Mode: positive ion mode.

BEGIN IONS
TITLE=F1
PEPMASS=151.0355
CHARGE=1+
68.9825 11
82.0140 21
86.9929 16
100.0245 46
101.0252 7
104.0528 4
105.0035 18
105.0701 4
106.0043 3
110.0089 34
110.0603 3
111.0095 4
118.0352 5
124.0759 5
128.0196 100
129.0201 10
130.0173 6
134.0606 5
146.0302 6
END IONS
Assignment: Probably not a sample metabolite as such: magnesium adduct ion, MgC5H7N2O2+. Estimated probability 0.79. tR 2.0 min.

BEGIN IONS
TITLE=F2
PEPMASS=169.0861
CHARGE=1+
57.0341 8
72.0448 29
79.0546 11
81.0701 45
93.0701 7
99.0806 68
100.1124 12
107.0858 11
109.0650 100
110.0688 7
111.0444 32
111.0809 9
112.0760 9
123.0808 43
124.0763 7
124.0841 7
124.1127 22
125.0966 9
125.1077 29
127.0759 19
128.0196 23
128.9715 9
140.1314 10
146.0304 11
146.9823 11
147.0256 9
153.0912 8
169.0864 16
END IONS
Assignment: C9H13O3+; most likely C9H12O3 as [M+H]+. No structure assigned. Estimated probability 0.76. tR 2.0 min.
Annotated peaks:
  57.0341: C3H5O+ (C6H8O2 lost)
  79.0546: C6H7+ (C3H6O3 lost)
  81.0701: C6H9+ (C3H4O3 lost)
  93.0701: C7H9+ (C2H4O3 lost)
  99.0806: C6H11O+ (C3H2O2 lost)
  107.0858: C8H11+ (CH2O3 lost)
  109.0650: C7H9O+ (C2H4O2 lost)
  111.0444: C6H7O2+ (C3H6O lost)
  111.0809: C7H11O+ (C2H2O2 lost)
  123.0808: C8H11O+ (CH2O2 lost)
  125.0966: C8H13O+ (CO2 lost)
  127.0759: C7H11O2+ (C2H2O lost)
  169.0864: precursor
Structure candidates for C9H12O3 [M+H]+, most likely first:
  4,4-dimethyl-3-(2-oxopropylidene)oxolan-2-one, CC(=O)C=C1C(=O)OCC1(C)C (0.15)
  Epoxyoxophorone, CC1(C)CC(=O)C2OC2(C)C1=O (0.07)
  not listed (0.78)

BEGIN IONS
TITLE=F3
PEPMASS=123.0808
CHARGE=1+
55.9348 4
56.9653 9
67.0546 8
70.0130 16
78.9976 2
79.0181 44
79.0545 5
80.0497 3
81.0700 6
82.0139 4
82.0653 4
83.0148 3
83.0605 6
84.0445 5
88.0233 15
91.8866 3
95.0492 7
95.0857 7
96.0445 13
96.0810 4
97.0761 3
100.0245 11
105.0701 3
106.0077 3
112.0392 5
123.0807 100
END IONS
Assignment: C8H11O+; most likely C8H10O as [M+H]+. No structure assigned. tR 2.0 min.

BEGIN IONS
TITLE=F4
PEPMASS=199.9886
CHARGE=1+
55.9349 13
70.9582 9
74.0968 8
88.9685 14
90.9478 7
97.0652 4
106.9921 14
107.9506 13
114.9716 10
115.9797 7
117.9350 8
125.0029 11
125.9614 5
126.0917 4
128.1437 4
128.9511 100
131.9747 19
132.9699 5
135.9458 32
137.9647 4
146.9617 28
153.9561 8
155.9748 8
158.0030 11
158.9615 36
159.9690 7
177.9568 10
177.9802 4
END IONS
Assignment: Reads as inorganic or metal-containing ion. Estimated probability 0.80. tR 2.0 min.

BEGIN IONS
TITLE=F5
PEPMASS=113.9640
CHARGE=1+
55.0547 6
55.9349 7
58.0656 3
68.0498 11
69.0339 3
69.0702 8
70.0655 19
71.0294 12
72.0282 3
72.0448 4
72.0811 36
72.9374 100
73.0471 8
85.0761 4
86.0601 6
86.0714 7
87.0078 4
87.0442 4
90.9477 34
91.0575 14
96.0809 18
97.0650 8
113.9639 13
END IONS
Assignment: Probably not a sample metabolite as such: iron adduct ion, FeC2H4NO+. Estimated probability 0.97. tR 2.0 min.

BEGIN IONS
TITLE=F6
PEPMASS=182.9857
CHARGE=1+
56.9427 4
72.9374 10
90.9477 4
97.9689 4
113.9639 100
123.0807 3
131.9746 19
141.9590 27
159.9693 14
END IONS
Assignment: Reads as inorganic or metal-containing ion. Estimated probability 0.80. tR 2.0 min.

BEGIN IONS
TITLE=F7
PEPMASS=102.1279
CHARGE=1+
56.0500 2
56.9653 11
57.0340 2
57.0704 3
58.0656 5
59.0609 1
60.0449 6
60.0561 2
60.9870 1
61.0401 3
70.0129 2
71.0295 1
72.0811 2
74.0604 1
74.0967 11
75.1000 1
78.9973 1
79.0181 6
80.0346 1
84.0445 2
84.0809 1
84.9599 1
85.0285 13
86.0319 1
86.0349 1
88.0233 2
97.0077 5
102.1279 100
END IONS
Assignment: C6H16N+; most likely C6H15N as [M+H]+. No structure assigned. tR 2.1 min.

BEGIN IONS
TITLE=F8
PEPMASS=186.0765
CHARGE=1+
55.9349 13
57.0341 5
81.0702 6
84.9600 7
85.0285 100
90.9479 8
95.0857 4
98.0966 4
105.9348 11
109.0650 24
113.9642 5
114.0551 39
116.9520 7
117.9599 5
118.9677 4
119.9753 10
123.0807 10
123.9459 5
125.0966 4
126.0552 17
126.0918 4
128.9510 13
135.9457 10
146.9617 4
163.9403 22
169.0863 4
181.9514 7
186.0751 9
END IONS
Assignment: Tentative composition C8H12NO4+. The call may need more than this one scan. Estimated probability 0.83. tR 2.1 min.
Annotated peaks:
  57.0341: C3H5O+ (C5H7NO3 lost)
  81.0702: C6H9+ (C2H3NO4 lost)
  85.0285: C4H5O2+ (C4H7NO2 lost)
  95.0857: C7H11+ (CHNO4 lost)
  109.0650: C7H9O+ (CH3NO3 lost)
  114.0551: C5H8NO2+ (C3H4O2 lost)
  126.0552: C6H8NO2+ (C2H4O2 lost)
  186.0751: precursor

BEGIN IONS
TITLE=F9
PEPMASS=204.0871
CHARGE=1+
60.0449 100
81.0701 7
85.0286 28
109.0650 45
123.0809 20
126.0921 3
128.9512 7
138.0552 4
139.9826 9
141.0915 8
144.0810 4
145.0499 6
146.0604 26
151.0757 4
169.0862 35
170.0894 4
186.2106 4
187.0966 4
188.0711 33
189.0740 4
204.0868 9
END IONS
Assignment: Tentative composition C8H14NO5+. The call may need more than this one scan. Estimated probability 0.55. tR 2.1 min.
Annotated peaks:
  60.0449: C2H6NO+ (C6H8O4 lost)
  81.0701: C6H9+ (C2H5NO5 lost)
  85.0286: C4H5O2+ (C4H9NO3 lost)
  109.0650: C7H9O+ (CH5NO4 lost)
  145.0499: C6H9O4+ (C2H5NO lost)
  204.0868: precursor

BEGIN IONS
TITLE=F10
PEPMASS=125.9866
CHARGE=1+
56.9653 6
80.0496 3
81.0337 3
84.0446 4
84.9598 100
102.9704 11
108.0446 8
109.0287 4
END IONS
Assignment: Probably not a sample metabolite as such: calcium adduct ion, CaC3H4NO2+. Estimated probability 0.65. tR 2.2 min.

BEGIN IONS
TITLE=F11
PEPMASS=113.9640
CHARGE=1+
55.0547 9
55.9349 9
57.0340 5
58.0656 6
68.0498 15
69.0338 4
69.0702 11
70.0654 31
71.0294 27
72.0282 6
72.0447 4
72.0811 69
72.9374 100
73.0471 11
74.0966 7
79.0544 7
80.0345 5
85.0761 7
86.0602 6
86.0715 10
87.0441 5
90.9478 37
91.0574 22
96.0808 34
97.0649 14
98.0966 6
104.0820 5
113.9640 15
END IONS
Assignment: Probably not a sample metabolite as such: iron adduct ion, FeC2H4NO+. This scan alone may not settle the call. Estimated probability 0.95. tR 2.2 min.

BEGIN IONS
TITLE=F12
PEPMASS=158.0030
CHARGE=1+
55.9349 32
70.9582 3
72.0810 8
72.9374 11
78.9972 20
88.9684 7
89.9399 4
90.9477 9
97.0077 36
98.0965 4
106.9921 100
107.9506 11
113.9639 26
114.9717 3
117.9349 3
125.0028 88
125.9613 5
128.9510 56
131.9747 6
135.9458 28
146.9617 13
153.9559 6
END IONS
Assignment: Reads as inorganic or metal-containing ion. This scan alone may not settle the call. Estimated probability 0.78. tR 2.3 min.

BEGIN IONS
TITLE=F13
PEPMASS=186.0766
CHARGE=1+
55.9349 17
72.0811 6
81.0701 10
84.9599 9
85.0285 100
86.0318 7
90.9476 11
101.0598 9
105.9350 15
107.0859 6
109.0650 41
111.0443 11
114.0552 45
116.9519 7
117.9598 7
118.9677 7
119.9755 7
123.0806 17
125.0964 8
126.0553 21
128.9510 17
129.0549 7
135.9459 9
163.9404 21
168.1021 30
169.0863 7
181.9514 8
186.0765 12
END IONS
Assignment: Reads as inorganic or metal-containing ion. This scan alone may not settle the call. Estimated probability 0.78. tR 2.3 min.

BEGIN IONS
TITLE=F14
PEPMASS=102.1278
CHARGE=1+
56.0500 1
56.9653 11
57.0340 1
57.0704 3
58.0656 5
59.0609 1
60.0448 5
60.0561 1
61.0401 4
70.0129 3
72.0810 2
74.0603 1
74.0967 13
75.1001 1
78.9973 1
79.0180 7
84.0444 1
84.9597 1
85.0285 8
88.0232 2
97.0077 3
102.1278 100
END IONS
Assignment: C6H16N+; most likely C6H15N as [M+H]+. No structure assigned. tR 2.3 min.

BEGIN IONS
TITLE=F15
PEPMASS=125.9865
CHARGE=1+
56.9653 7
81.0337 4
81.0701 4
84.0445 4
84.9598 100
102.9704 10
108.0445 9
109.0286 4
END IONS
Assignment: Probably not a sample metabolite as such: calcium adduct ion, CaC3H4NO2+. Estimated probability 0.65. tR 2.3 min.

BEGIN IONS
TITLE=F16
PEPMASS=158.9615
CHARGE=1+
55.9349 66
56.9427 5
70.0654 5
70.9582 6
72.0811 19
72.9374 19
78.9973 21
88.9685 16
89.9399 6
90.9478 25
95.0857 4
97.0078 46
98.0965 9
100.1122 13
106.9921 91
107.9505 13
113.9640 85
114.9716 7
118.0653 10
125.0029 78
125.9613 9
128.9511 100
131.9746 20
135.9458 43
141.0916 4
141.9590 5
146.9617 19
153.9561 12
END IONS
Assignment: Reads as inorganic or metal-containing ion. Estimated probability 0.80. tR 2.4 min.

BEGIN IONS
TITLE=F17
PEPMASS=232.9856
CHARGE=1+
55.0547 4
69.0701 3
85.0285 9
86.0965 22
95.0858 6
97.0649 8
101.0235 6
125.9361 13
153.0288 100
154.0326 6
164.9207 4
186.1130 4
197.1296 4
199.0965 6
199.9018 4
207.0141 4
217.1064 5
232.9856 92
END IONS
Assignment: Mass differences fit SO3 to 153.0288. Low-mass fragments fit 101.0235 C4H5O3+, 85.0285 C4H5O2+. tR 2.4 min.

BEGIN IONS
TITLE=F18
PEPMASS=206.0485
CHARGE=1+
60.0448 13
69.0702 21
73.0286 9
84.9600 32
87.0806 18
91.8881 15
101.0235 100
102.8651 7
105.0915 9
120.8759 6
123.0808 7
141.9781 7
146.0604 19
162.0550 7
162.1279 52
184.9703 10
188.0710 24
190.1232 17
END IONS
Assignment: Low-mass fragments fit 101.0235 C4H5O3+, 87.0806 C5H11O+, 73.0286 C3H5O2+, 69.0702 C5H9+, 60.0448 C2H6NO+. tR 2.4 min.

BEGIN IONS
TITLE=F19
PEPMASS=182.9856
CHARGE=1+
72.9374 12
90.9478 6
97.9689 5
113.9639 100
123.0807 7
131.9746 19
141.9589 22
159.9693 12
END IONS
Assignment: Reads as inorganic or metal-containing ion. Estimated probability 0.80. tR 2.4 min.

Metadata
Source: Homo sapiens
Instrument: Q Exactive
Study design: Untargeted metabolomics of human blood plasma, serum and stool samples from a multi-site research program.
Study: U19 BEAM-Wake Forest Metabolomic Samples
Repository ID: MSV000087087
